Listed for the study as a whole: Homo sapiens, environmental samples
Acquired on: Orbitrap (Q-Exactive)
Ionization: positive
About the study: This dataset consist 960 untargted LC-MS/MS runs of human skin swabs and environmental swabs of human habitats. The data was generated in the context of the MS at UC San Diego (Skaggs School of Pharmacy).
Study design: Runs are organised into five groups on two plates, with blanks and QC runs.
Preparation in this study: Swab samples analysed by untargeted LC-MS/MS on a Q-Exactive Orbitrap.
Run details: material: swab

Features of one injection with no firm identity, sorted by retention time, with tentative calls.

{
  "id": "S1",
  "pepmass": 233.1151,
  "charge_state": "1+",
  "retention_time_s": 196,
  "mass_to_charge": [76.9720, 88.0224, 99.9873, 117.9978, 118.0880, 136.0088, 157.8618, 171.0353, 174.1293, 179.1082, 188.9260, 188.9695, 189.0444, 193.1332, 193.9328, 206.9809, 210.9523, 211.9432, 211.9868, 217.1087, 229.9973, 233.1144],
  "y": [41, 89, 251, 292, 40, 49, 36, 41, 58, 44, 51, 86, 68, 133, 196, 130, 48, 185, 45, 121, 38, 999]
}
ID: Best ion formula, uncertain: C12H18NaO3+. Another ion of the same compound would help confirm this. Some main peaks are unassigned, so the spectrum may be mixed.

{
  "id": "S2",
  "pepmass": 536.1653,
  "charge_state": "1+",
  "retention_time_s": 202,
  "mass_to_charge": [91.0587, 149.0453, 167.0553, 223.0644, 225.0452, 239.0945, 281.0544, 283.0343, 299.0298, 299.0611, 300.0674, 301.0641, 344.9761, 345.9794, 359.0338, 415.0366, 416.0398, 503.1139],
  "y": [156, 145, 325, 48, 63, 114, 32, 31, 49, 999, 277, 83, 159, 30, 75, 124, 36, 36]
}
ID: Likely siloxane background ion.

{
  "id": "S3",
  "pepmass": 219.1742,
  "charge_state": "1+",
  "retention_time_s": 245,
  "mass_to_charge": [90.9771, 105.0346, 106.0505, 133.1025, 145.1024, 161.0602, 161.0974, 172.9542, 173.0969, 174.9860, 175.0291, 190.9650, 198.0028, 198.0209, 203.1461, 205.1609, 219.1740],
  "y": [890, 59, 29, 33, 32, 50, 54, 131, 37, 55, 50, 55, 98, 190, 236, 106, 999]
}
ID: Best ion formula, uncertain: C15H23O+. Possibly formed in the source. Some main peaks are unassigned, so the spectrum may be mixed.
